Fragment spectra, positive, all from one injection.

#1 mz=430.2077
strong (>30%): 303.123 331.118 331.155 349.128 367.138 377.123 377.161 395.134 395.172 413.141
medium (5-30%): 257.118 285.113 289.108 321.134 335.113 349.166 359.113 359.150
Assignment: C20H32NO9+; most likely C20H28O9 as [M+NH4]+. No structure assigned. Observed at 265 s.

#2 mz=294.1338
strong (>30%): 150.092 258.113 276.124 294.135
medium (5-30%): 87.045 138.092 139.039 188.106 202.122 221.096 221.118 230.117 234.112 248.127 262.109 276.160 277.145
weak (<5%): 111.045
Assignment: C15H20NO5+; most likely C15H19NO5 as [M+H]+. No structure assigned. Observed at 299 s.
Assigned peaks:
294.135: C15H20NO5+ precursor
276.124: C15H18NO4+ (loss of H2O)
262.109: C14H16NO4+ (loss of CH4O)
258.113: C15H16NO3+ (loss of 2 H2O)
221.118: C13H17O3+ (loss of C2H3NO2)
150.092: C9H12NO+
139.039: C7H7O3+
138.092: C8H12NO+
111.045: C6H7O2+
87.045: C4H7O2+

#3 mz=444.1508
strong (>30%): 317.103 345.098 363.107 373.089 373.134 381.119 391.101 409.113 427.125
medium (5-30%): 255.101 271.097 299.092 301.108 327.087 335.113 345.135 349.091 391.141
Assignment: C19H26NO11+; most likely C19H22O11 as [M+NH4]+. No structure assigned. Observed at 42 s.
Assigned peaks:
427.125: C19H23O11+ (loss of NH3)
381.119: C18H21O9+ (loss of CH5NO2)
345.098: C18H17O7+ (loss of CH9NO4)
335.113: C17H19O7+
327.087: C18H15O6+
317.103: C17H17O6+
301.108: C17H17O5+
299.092: C17H15O5+
271.097: C16H15O4+

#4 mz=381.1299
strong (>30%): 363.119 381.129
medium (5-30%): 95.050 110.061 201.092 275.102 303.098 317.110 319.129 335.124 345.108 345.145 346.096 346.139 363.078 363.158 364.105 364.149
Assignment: Mass differences fit NH3 to 364.105. Low-mass fragments fit 110.061 C6H8NO+, 95.050 C6H7O+. Formula: undetermined. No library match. Observed at 64 s.

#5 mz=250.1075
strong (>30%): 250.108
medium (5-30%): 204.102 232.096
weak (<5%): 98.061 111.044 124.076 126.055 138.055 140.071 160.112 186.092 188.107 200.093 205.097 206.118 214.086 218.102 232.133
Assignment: The ion is C13H16NO4+. Observed at 59 s.
Assigned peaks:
250.108: C13H16NO4+ precursor
214.086: C13H12NO2+ (loss of 2 H2O)
206.118: C12H16NO2+ (loss of CO2)
204.102: C12H14NO2+ (loss of CH2O2)
200.093: C9H14NO4+ (loss of C4H2)
188.107: C12H14NO+ (loss of CH2O3)
186.092: C12H12NO+ (loss of CH2O2 + H2O)
160.112: C11H14N+ (loss of C2H2O4)
140.071: C7H10NO2+
138.055: C7H8NO2+
126.055: C6H8NO2+
124.076: C7H10NO+
111.044: C6H7O2+
98.061: C5H8NO+

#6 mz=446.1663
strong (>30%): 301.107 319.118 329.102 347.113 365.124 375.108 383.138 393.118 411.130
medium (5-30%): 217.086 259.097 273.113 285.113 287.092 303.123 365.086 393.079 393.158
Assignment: C19H28NO11+; most likely C19H24O11 as [M+NH4]+. No structure assigned. Observed at 177 s.
Assigned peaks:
411.130: C19H23O10+ (loss of H2O + NH3)
375.108: C19H19O8+ (loss of H9NO3)
365.124: C18H21O8+ (loss of CH7NO3)
347.113: C18H19O7+ (loss of CH9NO4)
329.102: C18H17O6+
319.118: C17H19O6+
303.123: C17H19O5+
287.092: C16H15O5+
285.113: C17H17O4+
273.113: C16H17O4+
217.086: C13H13O3+

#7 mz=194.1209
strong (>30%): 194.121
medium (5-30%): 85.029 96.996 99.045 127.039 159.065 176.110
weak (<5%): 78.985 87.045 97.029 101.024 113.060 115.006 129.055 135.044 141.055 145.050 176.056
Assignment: Mass differences fit H2O to 176.110. Formula: undetermined. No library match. Observed at 50 s.

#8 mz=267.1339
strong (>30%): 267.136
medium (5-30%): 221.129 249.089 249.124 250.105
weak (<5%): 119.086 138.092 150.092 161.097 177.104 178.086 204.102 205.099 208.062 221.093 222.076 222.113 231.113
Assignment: Ion formula probably C13H19N2O4+. Observed at 89 s.
Assigned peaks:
267.136: C13H19N2O4+ precursor
249.124: C13H17N2O3+ (loss of H2O)
231.113: C13H15N2O2+ (loss of 2 H2O)
222.113: C12H16NO3+ (loss of CH3NO)
221.129: C12H17N2O2+ (loss of CH2O2)
221.093: C11H13N2O3+ (loss of C2H6O)
208.062: C10H10NO4+ (loss of C3H9N)
205.099: C11H13N2O2+ (loss of C2H6O2)
204.102: C12H14NO2+ (loss of CH5NO2)
178.086: C10H12NO2+ (loss of C3H7NO2)
177.104: C10H13N2O+ (loss of C3H6O3)
161.097: C11H13O+
150.092: C9H12NO+
138.092: C8H12NO+
119.086: C9H11+

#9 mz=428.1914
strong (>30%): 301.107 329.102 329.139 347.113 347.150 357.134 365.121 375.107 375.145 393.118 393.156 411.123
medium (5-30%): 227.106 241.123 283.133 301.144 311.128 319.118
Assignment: C20H30NO9+; most likely C20H26O9 as [M+NH4]+. No structure assigned. Observed at 223 s.

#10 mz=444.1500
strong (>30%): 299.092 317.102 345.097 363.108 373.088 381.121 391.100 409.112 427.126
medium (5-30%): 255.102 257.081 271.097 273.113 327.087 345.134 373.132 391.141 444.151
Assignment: C19H26NO11+; most likely C19H22O11 as [M+NH4]+. No structure assigned. Observed at 132 s.
Assigned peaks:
444.151: C19H26NO11+ precursor
427.126: C19H23O11+ (loss of NH3)
363.108: C18H19O8+ (loss of CH7NO3)
327.087: C18H15O6+
317.102: C17H17O6+
299.092: C17H15O5+
273.113: C16H17O4+
271.097: C16H15O4+
255.102: C16H15O3+

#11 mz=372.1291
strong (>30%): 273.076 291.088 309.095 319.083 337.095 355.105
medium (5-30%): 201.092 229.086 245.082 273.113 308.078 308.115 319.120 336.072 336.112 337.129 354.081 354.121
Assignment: The ion is C16H22NO9+. Observed at 63 s.
Assigned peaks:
354.121: C16H20NO8+ (loss of H2O)
319.083: C16H15O7+ (loss of 2 H2O + NH3)
308.115: C15H18NO6+ (loss of CH2O2 + H2O)
308.078: C14H14NO7+ (loss of C2H8O2)
291.088: C15H15O6+ (loss of CH7NO3)
273.076: C15H13O5+ (loss of CH9NO4)
245.082: C14H13O4+
229.086: C14H13O3+
201.092: C13H13O2+

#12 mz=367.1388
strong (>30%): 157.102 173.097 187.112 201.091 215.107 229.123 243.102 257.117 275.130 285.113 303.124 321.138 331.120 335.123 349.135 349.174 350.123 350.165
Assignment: Mass differences fit 2 H2O to 331.120, CH2O2 + H2O to 303.124. Low-mass fragments fit 157.102 C12H13+. Formula: undetermined. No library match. Observed at 235 s.

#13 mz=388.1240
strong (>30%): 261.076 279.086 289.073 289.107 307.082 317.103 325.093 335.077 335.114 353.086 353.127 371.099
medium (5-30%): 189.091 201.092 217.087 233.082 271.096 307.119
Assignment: C16H22NO10+; most likely C16H18O10 as [M+NH4]+. No structure assigned. Observed at 69 s.
Assigned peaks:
371.099: C16H19O10+ (loss of NH3)
335.077: C16H15O8+ (loss of 2 H2O + NH3)
325.093: C15H17O8+ (loss of CH5NO2)
307.082: C15H15O7+ (loss of CH7NO3)
233.082: C13H13O4+
217.087: C13H13O3+
201.092: C13H13O2+
189.091: C12H13O2+

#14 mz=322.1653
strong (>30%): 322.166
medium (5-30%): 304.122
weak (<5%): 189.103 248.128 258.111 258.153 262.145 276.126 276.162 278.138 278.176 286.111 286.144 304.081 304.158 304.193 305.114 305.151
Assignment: Ion formula probably C17H24NO5+. This ion alone may not settle the call. Observed at 38 s.

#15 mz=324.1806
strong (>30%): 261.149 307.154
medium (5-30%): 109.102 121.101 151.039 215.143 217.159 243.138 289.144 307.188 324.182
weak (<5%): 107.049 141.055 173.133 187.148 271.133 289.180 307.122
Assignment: C17H26NO5+; most likely C17H22O5 as [M+NH4]+. No structure assigned. Observed at 412 s.
Assigned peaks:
324.182: C17H26NO5+ precursor
289.144: C17H21O4+ (loss of H2O + NH3)
271.133: C17H19O3+ (loss of 2 H2O + NH3)
261.149: C16H21O3+ (loss of CH5NO2)
243.138: C16H19O2+ (loss of CH7NO3)
217.159: C15H21O+
215.143: C15H19O+
187.148: C14H19+
151.039: C8H7O3+
141.055: C7H9O3+
121.101: C9H13+
109.102: C8H13+

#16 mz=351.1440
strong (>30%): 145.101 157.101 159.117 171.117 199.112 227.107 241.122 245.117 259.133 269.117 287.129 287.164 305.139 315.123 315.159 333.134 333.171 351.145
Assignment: C18H23O7+; most likely C18H22O7 as [M+H]+. No structure assigned. Observed at 322 s.
Assigned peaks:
351.145: C18H23O7+ precursor
333.134: C18H21O6+ (loss of H2O)
315.123: C18H19O5+ (loss of 2 H2O)
305.139: C17H21O5+ (loss of CH2O2)
287.129: C17H19O4+ (loss of CH2O2 + H2O)
269.117: C17H17O3+ (loss of CH6O4)
241.122: C16H17O2+
227.107: C15H15O2+
199.112: C14H15O+
171.117: C13H15+
159.117: C12H15+
157.101: C12H13+
145.101: C11H13+

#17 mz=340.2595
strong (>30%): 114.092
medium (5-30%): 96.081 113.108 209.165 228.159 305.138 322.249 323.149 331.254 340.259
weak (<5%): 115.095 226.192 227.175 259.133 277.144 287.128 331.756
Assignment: C18H34N3O3+; most likely C18H33N3O3 as [M+H]+. No structure assigned. Observed at 314 s.
Possible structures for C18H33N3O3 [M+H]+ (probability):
O=C1CCCCCNC(=O)CCCCCNC(=O)CCCCCN1 (0.25)
something else (0.75)
Assigned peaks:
340.259: C18H34N3O3+ precursor
228.159: C12H22NO3+
226.192: C12H24N3O+
209.165: C12H21N2O+
114.092: C6H12NO+
113.108: C6H13N2+
96.081: C6H10N+

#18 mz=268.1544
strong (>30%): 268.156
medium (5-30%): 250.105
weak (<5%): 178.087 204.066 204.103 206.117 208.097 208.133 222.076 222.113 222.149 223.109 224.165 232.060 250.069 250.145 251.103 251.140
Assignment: The ion is C14H22NO4+. This ion alone may not settle the call. Observed at 56 s.
Assigned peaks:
268.156: C14H22NO4+ precursor
250.145: C14H20NO3+ (loss of H2O)
224.165: C13H22NO2+ (loss of CO2)
222.149: C13H20NO2+ (loss of CH2O2)
222.113: C12H16NO3+ (loss of C2H6O)
208.097: C11H14NO3+ (loss of C3H8O)
206.117: C12H16NO2+ (loss of C2H6O2)
204.103: C12H14NO2+ (loss of C2H8O2)
178.087: C10H12NO2+ (loss of C4H10O2)

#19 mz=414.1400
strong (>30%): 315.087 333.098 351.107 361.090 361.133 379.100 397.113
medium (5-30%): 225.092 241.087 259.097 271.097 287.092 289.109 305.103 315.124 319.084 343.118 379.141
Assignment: C18H24NO10+; most likely C18H20O10 as [M+NH4]+. No structure assigned. Observed at 43 s.

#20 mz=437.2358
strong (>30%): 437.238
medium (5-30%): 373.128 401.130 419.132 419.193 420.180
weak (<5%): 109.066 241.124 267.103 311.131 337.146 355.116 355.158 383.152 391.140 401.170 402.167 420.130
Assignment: Ion formula probably C18H38NaO10+. This ion alone may not settle the call. Observed at 232 s.

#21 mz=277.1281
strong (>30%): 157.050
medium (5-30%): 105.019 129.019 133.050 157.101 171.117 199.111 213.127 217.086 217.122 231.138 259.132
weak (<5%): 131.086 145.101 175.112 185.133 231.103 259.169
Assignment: Tentatively Triethyl citrate, CCOC(=O)CC(O)(CC(=O)OCC)C(=O)OCC (C12H20O7, [M+H]+). Observed at 410 s.
Possible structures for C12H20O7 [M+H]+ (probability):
Triethyl citrate, CCOC(=O)CC(O)(CC(=O)OCC)C(=O)OCC (0.62)
something else (0.38)
Assigned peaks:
157.050: C7H9O4+
145.101: C11H13+
133.050: C5H9O4+
131.086: C10H11+
129.019: C5H5O4+
105.019: C3H5O4+

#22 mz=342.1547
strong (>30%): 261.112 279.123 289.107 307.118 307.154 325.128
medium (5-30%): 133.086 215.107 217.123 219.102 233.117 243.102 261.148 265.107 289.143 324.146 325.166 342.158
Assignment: C16H24NO7+; most likely C16H20O7 as [M+NH4]+. No structure assigned. Observed at 277 s.
Assigned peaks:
342.158: C16H24NO7+ precursor
324.146: C16H22NO6+ (loss of H2O)
279.123: C15H19O5+ (loss of CH5NO2)
265.107: C14H17O5+ (loss of C2H7NO2)
261.112: C15H17O4+ (loss of CH7NO3)
243.102: C15H15O3+ (loss of CH9NO4)
233.117: C14H17O3+
219.102: C13H15O3+
217.123: C14H17O2+
215.107: C14H15O2+
133.086: C6H13O3+

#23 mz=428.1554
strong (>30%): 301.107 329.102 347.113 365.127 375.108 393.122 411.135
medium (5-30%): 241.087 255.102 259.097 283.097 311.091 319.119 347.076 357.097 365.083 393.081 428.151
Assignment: C19H26NO10+; most likely C19H22O10 as [M+NH4]+. No structure assigned. Observed at 41 s.

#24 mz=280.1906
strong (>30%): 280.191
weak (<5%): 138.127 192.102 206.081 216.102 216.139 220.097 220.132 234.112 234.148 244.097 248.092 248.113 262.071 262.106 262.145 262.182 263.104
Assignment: Ion formula probably C16H26NO3+. A better scan would help confirm this. Observed at 41 s.

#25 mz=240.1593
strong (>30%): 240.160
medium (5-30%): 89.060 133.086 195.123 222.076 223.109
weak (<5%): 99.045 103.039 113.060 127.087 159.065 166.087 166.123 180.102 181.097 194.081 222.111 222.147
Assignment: Ion formula probably C13H22NO3+. The call may need more than this one scan. Observed at 84 s.

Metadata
Source given for the study: environmental samples
Mass spectrometer: Q Exactive
Preparation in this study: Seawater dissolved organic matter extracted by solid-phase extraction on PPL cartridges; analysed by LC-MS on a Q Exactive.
Extract: solid-phase extraction, PPL cartridge
Material: seawater dissolved organic matter
Setting: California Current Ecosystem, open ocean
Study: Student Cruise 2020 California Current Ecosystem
